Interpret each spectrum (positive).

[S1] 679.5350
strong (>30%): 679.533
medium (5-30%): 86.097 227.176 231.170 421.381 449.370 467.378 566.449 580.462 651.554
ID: Ion C38H71N4O6+, likely [M+H]+ of C38H70N4O6; structure open. Estimated probability 0.74. Elutes at 9.7 min.
Peak formulas, by exact mass: 86.097 = C5H12N+ | 227.176 = C12H23N2O2+ | 231.170 = C11H23N2O3+ | 421.381 = C26H49N2O2+ | 467.378 = C22H51N4O6+ | 566.449 = C32H60N3O5+ | 580.462 = C34H62NO6+ (C4H9N3 lost) | 679.533 = C38H71N4O6+ (precursor)

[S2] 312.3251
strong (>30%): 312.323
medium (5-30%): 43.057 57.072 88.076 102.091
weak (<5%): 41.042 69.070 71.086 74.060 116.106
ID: Low-mass fragments fit 88.076 C4H10NO+, 74.060 C3H8NO+, 71.086 C5H11+, 69.070 C5H9+. Elutes at 9.8 min.

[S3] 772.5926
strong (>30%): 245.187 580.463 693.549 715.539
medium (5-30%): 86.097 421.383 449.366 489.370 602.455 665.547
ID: Low-mass fragments fit 86.097 C5H12N+. Elutes at 9.8 min.

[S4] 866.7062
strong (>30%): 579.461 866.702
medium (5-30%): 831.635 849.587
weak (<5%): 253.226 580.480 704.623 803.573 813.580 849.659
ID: Best ion formula, uncertain: C58H92NO4+. This ion alone may not settle the call. Estimated probability 0.71. Elutes at 9.9 min.
Peak formulas, by exact mass: 579.461 = C42H59O+ | 866.702 = C58H92NO4+ (precursor)

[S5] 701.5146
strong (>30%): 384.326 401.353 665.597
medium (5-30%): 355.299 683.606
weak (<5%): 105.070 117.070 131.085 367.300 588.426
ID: Best ion formula, uncertain: C38H70N4NaO6+. This ion alone may not settle the call. Much of the strong signal is not assigned to this ion. Elutes at 9.8 min.

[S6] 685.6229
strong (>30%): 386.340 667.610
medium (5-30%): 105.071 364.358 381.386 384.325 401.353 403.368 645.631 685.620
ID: Ion C44H81N2O3+, likely [M+H]+ of C44H80N2O3; structure open. Estimated probability 0.84. Elutes at 9.9 min.
Chance of each structure for C44H80N2O3 [M+H]+: CCCCCCCCCCCCCCCCCC(=O)NCc1cccc(CNC(=O)CCCCCCCCCCC(O)CCCCCC)c1, p=0.22 | CCCCCCCCCCCCCCCCCC(=O)NCc1cccc(CNC(=O)CCCCCCCCCCCCCCCCCO)c1 (in silico), p=0.03 | other, p=0.75
Peak formulas, by exact mass: 105.071 = C8H9+ | 364.358 = C24H46NO+ | 381.386 = C24H49N2O+ | 384.325 = C26H42NO+ | 386.340 = C26H44NO+ | 401.353 = C26H45N2O+ | 403.368 = C26H47N2O+ | 667.610 = C44H79N2O2+ (H2O lost) | 685.620 = C44H81N2O3+ (precursor)

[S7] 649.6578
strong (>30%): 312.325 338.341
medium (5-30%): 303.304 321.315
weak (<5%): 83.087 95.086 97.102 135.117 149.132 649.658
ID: Best ion formula, uncertain: C42H85N2O2+. Estimated probability 0.62. Elutes at 9.8 min.
Peak formulas, by exact mass: 303.304 = C22H39+ | 312.325 = C20H42NO+ | 321.315 = C22H41O+ | 338.341 = C22H44NO+ | 649.658 = C42H85N2O2+ (precursor)

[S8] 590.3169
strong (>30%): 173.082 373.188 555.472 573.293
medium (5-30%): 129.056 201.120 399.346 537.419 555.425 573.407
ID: Losses from the precursor: NH3 to 573.293. Elutes at 9.9 min.

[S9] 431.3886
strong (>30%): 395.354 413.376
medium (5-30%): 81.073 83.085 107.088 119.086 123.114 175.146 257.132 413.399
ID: Best ion formula, uncertain: C29H51O2+. Elutes at 9.9 min.

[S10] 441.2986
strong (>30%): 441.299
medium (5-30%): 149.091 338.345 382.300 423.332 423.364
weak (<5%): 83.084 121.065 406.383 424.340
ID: Composition C26H42NaO4+; not identified further. This ion alone may not settle the call. Elutes at 9.7 min.

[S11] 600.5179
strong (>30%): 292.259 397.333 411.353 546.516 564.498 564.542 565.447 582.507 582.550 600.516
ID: Losses from the precursor: H2O to 582.507, HCl to 564.542, 2 H2O to 564.498. Elutes at 9.7 min.

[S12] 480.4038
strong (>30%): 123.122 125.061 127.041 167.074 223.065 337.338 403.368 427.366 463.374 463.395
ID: Best ion formula, uncertain: C29H54NO4+. A better scan would help confirm this. Elutes at 9.9 min.

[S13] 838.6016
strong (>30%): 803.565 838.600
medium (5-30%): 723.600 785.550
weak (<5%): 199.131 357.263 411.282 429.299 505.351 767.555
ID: Best ion formula, uncertain: C47H84NO11+. Estimated probability 0.83. Elutes at 9.9 min.
Peak formulas, by exact mass: 429.299 = C27H41O4+ | 505.351 = C30H49O6+ | 785.550 = C47H77O9+ (2 H2O + NH3 lost) | 803.565 = C47H79O10+ (H2O + NH3 lost) | 838.600 = C47H84NO11+ (precursor)

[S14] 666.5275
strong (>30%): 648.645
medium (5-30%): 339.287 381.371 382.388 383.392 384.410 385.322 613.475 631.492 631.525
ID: Best ion formula, uncertain: C39H72NO7+. A better scan would help confirm this. Elutes at 10.0 min.

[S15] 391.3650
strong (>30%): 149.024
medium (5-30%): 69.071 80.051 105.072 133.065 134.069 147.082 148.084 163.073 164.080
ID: Low-mass fragments fit 80.051 C5H6N+, 69.071 C5H9+. Elutes at 9.8 min.

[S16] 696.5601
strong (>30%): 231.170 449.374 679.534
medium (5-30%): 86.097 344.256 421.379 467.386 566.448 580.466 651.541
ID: Ion C38H74N5O6+, likely [M+NH4]+ of C38H70N4O6; structure open. Estimated probability 0.87. Elutes at 9.8 min.
Peak formulas, by exact mass: 86.097 = C5H12N+ | 231.170 = C11H23N2O3+ | 467.386 = C27H51N2O4+ | 580.466 = C33H62N3O5+ | 651.541 = C37H71N4O5+ (CH3NO lost) | 679.534 = C38H71N4O6+ (NH3 lost)

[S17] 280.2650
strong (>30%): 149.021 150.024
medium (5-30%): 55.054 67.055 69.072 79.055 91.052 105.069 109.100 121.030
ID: Best ion formula, uncertain: C18H34NO+. A better scan would help confirm this. Much of the strong signal is not assigned to this ion. Elutes at 9.9 min.

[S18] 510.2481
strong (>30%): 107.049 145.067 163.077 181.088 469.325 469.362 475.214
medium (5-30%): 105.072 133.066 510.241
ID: Losses from the precursor: H2O + NH3 to 475.214. Elutes at 9.9 min.

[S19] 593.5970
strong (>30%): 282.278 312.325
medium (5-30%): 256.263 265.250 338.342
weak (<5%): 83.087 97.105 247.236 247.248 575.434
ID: Formula candidates: C38H77N2O2+ 0.75. Top candidate: [M+H]+ of C38H76N2O2. Assuming C38H77N2O2+: fragment formulas: 338.342 C22H44NO+, 312.325 C20H42NO+, 282.278 C18H36NO+, 256.263 C16H34NO+. Elutes at 9.8 min.

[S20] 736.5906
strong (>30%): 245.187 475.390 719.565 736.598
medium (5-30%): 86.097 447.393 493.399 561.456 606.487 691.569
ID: Losses from the precursor: NH3 to 719.565. Low-mass fragments fit 86.097 C5H12N+. Elutes at 9.9 min.

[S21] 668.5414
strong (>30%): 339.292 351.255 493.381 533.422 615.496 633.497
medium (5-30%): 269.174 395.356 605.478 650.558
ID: Best ion formula, uncertain: C39H74NO7+. This ion alone may not settle the call. Estimated probability 0.63. Elutes at 9.9 min.
Peak formulas, by exact mass: 269.174 = C15H25O4+ | 339.292 = C21H39O3+ | 351.255 = C21H35O4+ | 605.478 = C37H65O6+ (C2H9NO lost) | 615.496 = C39H67O5+ (2 H2O + NH3 lost)

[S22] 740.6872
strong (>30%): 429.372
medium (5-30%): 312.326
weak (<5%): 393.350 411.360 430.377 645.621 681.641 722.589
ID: Formula candidates: C49H90NO3+ 0.47. Elutes at 9.8 min.

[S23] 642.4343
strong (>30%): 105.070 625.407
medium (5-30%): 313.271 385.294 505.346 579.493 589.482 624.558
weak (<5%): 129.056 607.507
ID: Best ion formula, uncertain: C38H60NO7+. Estimated probability 0.51. Elutes at 9.7 min.
Chance of each structure for C38H56O7 [M+NH4]+: CCCCCCCCCCCCCCCC(=O)OCC(O)C1OC(c2ccc(C)cc2)OC2COC(c3ccc(C)cc3)OC21 (in silico), p=0.10 | other, p=0.90
Peak formulas, by exact mass: 105.070 = C8H9+ | 129.056 = C6H9O3+ | 385.294 = C22H41O5+ | 625.407 = C38H57O7+ (NH3 lost)

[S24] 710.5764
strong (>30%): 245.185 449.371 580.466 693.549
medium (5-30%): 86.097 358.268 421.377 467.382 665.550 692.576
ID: Best ion formula, uncertain: C39H76N5O6+. Estimated probability 0.65. Elutes at 9.8 min.
Peak formulas, by exact mass: 86.097 = C5H12N+ | 245.185 = C12H25N2O3+ | 358.268 = C18H36N3O4+ | 580.466 = C33H62N3O5+ | 693.549 = C39H73N4O6+ (NH3 lost)

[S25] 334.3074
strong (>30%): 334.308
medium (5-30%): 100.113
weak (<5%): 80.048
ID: [M+Na]+ of C20H41NO; a weak lead is Icosanamide, CCCCCCCCCCCCCCCCCCCC(N)=O or something close to it. Likely class: Fatty Acyls. This ion alone may not settle the call. Estimated probability 0.52. Elutes at 9.8 min.
Peak formulas, by exact mass: 80.048 = C3H7NNa+ | 100.113 = C6H14N+ | 334.308 = C20H41NNaO+ (precursor)

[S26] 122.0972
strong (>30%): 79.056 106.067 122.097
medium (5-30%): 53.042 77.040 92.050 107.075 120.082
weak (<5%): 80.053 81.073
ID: Best ion formula, uncertain: C8H12N+. A better scan would help confirm this. Estimated probability 0.52. Elutes at 9.9 min.
Chance of each structure for C8H11N [M+H]+: 2,4,6-Trimethylpyridine, Cc1cc(C)nc(C)c1, p=0.22 | 2,3,6-trimethylpyridine, Cc1ccc(C)c(C)n1, p=0.03 | other, p=0.75
Peak formulas, by exact mass: 79.056 = C6H7+ (C2H5N lost) | 92.050 = C6H6N+ (C2H6 lost) | 106.067 = C7H8N+ (CH4 lost) | 122.097 = C8H12N+ (precursor)

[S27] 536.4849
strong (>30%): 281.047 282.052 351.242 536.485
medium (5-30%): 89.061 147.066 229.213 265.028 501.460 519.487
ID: Low-mass fragments fit 89.061 C4H9O2+. Elutes at 9.9 min.

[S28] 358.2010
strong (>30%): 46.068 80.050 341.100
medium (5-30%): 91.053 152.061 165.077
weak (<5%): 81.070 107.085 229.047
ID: Best ion formula, uncertain: C21H28NO4+. Estimated probability 0.63. Elutes at 9.9 min.
Peak formulas, by exact mass: 80.050 = C5H6N+ | 91.053 = C7H7+

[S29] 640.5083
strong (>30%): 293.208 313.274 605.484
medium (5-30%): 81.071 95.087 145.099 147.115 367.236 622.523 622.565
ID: Low-mass fragments fit 95.087 C7H11+, 81.071 C6H9+. Elutes at 9.9 min.

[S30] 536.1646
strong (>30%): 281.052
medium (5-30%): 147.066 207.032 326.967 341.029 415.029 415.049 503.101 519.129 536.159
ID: Likely siloxane background ion. Estimated probability 0.95. Elutes at 9.9 min.

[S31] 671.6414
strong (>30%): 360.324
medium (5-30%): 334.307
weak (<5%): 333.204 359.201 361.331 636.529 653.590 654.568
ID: Best ion formula, uncertain: C42H84N2NaO2+. Estimated probability 0.65. Elutes at 9.8 min.
Chance of each structure for C42H84N2O2 [M+Na]+: N-[1-(icosanoylamino)ethyl]icosanamide, CCCCCCCCCCCCCCCCCCCC(=O)NC(C)NC(=O)CCCCCCCCCCCCCCCCCCC, p=0.46 | other, p=0.54
Peak formulas, by exact mass: 334.307 = C20H41NNaO+

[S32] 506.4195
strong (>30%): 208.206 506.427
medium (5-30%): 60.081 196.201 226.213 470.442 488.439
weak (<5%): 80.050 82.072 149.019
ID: Low-mass fragments fit 60.081 C3H10N+. Formula candidates: C31H56NO4+ 0.47. Elutes at 9.9 min.

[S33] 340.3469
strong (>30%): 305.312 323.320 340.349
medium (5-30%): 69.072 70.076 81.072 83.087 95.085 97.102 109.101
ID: Losses from the precursor: NH3 to 323.320, H2O + NH3 to 305.312. Low-mass fragments fit 97.102 C7H13+, 83.087 C6H11+. Elutes at 9.8 min.

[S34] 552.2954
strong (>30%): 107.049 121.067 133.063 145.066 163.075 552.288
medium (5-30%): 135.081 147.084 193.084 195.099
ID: Best ion formula, uncertain: C32H42NO7+. A better scan would help confirm this. Estimated probability 0.77. Elutes at 9.9 min.
Peak formulas, by exact mass: 107.049 = C7H7O+ | 133.063 = C9H9O+ | 135.081 = C9H11O+ | 145.066 = C10H9O+ | 163.075 = C10H11O2+ | 193.084 = C11H13O3+

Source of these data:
Mass spectrometer: TripleTOF 5600
Run details: method: positive mode, TripleTOF 5600; run type: pooled QC
Data set: Nitrogen deposition soil samples
MassIVE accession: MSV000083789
